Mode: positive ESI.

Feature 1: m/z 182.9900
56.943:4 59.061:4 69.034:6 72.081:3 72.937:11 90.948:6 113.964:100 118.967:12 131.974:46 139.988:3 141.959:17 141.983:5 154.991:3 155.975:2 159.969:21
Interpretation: Likely inorganic or metal-containing ion. This scan alone may not settle the call. Estimated probability 0.77. Retention time: 334 s.

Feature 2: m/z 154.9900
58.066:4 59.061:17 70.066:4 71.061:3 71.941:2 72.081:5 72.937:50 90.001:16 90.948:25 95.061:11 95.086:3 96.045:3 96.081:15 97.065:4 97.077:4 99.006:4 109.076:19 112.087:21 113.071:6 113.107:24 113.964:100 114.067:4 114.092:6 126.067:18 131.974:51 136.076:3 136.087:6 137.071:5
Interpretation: Likely iron adduct ion: FeC4H7N2O+. Estimated probability 0.90. Retention time: 331 s.

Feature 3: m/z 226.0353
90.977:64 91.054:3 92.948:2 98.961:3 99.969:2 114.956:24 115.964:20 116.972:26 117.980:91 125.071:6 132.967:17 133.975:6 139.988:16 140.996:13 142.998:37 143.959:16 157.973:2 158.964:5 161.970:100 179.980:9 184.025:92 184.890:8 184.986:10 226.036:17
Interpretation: Likely inorganic or metal-containing ion. This scan alone may not settle the call. Estimated probability 0.78. Retention time: 347 s.

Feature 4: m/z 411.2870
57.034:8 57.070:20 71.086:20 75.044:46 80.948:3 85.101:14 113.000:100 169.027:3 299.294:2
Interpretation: Tentatively mlpa(O-16:0), CCCCCCCCCCCCCCCCOCC(O)COP(=O)(O)OC or a related isomer (C20H43O6P, [M+H]+). Likely class: Glycerophospholipids. Estimated probability 0.64. Retention time: 332 s.
Chance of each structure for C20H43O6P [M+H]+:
64% mlpa(O-16:0), CCCCCCCCCCCCCCCCOCC(O)COP(=O)(O)OC
36% other
Annotated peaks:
m/z 57.034 C3H5O+
m/z 57.070 C4H9+
m/z 71.086 C5H11+
m/z 75.044 C3H7O2+
m/z 85.101 C6H13+
m/z 113.000 CH6O4P+

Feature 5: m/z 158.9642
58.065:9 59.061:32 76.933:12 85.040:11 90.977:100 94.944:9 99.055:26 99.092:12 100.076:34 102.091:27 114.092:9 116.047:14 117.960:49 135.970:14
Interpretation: Not annotated. Retention time: 335 s.

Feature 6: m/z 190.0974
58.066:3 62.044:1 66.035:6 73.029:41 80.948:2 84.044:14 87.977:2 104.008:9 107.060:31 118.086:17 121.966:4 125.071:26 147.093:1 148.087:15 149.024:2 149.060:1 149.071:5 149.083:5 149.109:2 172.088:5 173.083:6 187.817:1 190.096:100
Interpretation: Neutral losses: H2O to 172.088, C2H2O to 148.087. Small ions: 107.060 C6H7N2+, 84.044 C4H6NO+, 66.035 C4H4N+, 58.066 C3H8N+. Possible markers: 84.044 (glutamate or glutamine fragment). Retention time: 338 s.

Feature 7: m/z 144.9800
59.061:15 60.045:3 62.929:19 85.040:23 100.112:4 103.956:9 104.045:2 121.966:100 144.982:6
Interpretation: Likely inorganic or metal-containing ion. This scan alone may not settle the call. Estimated probability 0.76. Retention time: 329 s.

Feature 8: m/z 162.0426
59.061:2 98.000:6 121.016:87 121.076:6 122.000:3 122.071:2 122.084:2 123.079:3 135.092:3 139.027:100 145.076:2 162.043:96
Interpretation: Likely calcium adduct ion: CaC2H10N4O2+. Estimated probability 0.67. Retention time: 339 s.

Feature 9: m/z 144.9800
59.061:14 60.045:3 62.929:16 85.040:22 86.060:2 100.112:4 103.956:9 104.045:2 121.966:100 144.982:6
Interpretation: Likely inorganic or metal-containing ion. This scan alone may not settle the call. Estimated probability 0.77. Retention time: 340 s.

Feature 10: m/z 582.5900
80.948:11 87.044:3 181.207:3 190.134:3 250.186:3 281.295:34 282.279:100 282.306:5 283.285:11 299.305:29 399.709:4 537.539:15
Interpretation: Tentative composition C36H76N3O2+. Estimated probability 0.70. Retention time: 344 s.
Chance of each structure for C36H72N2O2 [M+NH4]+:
48% N-[2-(hexadecanoylamino)ethyl]octadecanamide, CCCCCCCCCCCCCCCCCC(=O)NCCNC(=O)CCCCCCCCCCCCCCC
52% other
Annotated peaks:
m/z 281.295 C18H37N2+
m/z 282.279 C18H36NO+
m/z 299.305 C18H39N2O+
m/z 537.539 C34H69N2O2+ (loss of C2H7N)

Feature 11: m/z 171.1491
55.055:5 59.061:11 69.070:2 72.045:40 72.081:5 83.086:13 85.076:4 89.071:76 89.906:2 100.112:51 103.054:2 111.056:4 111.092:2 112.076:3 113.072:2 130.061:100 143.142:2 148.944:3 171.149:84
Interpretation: C9H19N2O+; most likely C9H18N2O as [M+H]+. No structure assigned. Estimated probability 0.92. Retention time: 329 s.
Annotated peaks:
m/z 55.055 C4H7+
m/z 59.061 C2H7N2+
m/z 72.045 C3H6NO+ (loss of C6H13N)
m/z 72.081 C4H10N+ (loss of C5H9NO)
m/z 83.086 C6H11+ (loss of C3H8N2O)
m/z 85.076 C4H9N2+ (loss of C5H10O)
m/z 89.071 C3H9N2O+ (loss of C6H10)
m/z 100.112 C6H14N+ (loss of C3H5NO)
m/z 171.149 precursor

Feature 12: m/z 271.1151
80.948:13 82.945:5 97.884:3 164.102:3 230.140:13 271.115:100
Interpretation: Likely inorganic or metal-containing ion. This scan alone may not settle the call. Estimated probability 0.77. Retention time: 344 s.

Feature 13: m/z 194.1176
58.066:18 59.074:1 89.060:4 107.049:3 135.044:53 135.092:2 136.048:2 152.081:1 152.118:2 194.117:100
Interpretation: C11H16NO2+; most likely C11H16NO2 as [M]+. No structure assigned. Estimated probability 0.87. Retention time: 336 s.
Chance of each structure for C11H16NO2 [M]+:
57% (4-carboxyphenyl)methyl-trimethylazanium, C[N+](C)(C)Cc1ccc(C(=O)O)cc1
6% (3-carboxyphenyl)methyl-trimethylazanium, C[N+](C)(C)Cc1cccc(C(=O)O)c1
37% other
Annotated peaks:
m/z 58.066 C3H8N+
m/z 107.049 C7H7O+ (loss of C4H9NO)
m/z 135.044 C8H7O2+ (loss of C3H9N)
m/z 194.117 precursor

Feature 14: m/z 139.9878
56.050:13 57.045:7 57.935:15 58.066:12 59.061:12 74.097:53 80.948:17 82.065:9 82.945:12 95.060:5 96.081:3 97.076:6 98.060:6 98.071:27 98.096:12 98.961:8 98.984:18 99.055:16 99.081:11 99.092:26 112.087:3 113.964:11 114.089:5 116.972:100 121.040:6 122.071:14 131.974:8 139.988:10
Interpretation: Likely nickel adduct ion: NiC4H6N2+. Estimated probability 0.60. Retention time: 334 s.

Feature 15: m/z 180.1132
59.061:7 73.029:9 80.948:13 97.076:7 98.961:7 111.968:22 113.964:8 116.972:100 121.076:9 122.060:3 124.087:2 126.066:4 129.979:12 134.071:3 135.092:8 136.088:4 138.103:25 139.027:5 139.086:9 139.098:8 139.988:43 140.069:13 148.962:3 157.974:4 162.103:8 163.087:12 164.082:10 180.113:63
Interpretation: Tentative composition C9H14N3O+. This scan alone may not settle the call. Some main peaks are unassigned, so the spectrum may be mixed. Retention time: 342 s.

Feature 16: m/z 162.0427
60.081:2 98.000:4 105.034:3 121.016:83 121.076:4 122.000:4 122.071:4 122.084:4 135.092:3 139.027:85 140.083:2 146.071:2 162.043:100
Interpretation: Likely calcium adduct ion: CaC2H10N4O2+. Estimated probability 0.67. Retention time: 328 s.

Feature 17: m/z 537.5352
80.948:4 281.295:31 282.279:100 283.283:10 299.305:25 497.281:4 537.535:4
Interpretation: Tentatively N-[2-(hexadecanoylamino)ethyl]hexadecanamide, CCCCCCCCCCCCCCCC(=O)NCCNC(=O)CCCCCCCCCCCCCCC or a related isomer (C34H68N2O2, [M+H]+). Likely class: Fatty Acyls. Estimated probability 0.68. Retention time: 335 s.
Chance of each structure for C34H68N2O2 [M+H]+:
68% N-[2-(hexadecanoylamino)ethyl]hexadecanamide, CCCCCCCCCCCCCCCC(=O)NCCNC(=O)CCCCCCCCCCCCCCC
32% other
Annotated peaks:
m/z 281.295 C18H37N2+
m/z 282.279 C18H36NO+
m/z 299.305 C18H39N2O+
m/z 537.535 precursor

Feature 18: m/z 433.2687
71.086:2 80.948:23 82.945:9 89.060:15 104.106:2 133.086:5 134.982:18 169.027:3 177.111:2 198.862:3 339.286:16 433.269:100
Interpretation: C20H43NaO6P+; most likely C20H43O6P as [M+Na]+. No structure assigned. Estimated probability 0.96. Retention time: 338 s.
Chance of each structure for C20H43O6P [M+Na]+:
48% mlpa(O-16:0), CCCCCCCCCCCCCCCCOCC(O)COP(=O)(O)OC
5% 2,3-dioctoxypropyl methyl hydrogen phosphate, CCCCCCCCOCC(COP(=O)(O)OC)OCCCCCCCC
47% other
Annotated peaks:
m/z 71.086 C5H11+
m/z 89.060 C4H9O2+
m/z 133.086 C6H13O3+
m/z 134.982 CH5NaO4P+
m/z 339.286 C19H40NaO3+ (loss of CH3O3P)
m/z 433.269 precursor

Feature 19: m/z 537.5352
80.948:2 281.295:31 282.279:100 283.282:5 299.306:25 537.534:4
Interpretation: Tentatively N-[2-(hexadecanoylamino)ethyl]hexadecanamide, CCCCCCCCCCCCCCCC(=O)NCCNC(=O)CCCCCCCCCCCCCCC or a related isomer (C34H68N2O2, [M+H]+). Likely class: Fatty Acyls. Estimated probability 0.68. Retention time: 347 s.
Chance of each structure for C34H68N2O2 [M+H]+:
68% N-[2-(hexadecanoylamino)ethyl]hexadecanamide, CCCCCCCCCCCCCCCC(=O)NCCNC(=O)CCCCCCCCCCCCCCC
32% other
Annotated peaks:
m/z 281.295 C18H37N2+
m/z 282.279 C18H36NO+
m/z 299.306 C18H39N2O+
m/z 537.534 precursor

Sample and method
Source given for the study: environmental samples
Acquired on: Q Exactive
Preparation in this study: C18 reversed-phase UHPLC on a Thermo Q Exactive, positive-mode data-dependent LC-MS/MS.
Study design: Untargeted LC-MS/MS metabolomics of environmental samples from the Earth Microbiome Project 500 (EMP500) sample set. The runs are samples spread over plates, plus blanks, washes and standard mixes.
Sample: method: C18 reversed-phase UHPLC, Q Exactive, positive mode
Project: EMP 500 Metabolomics
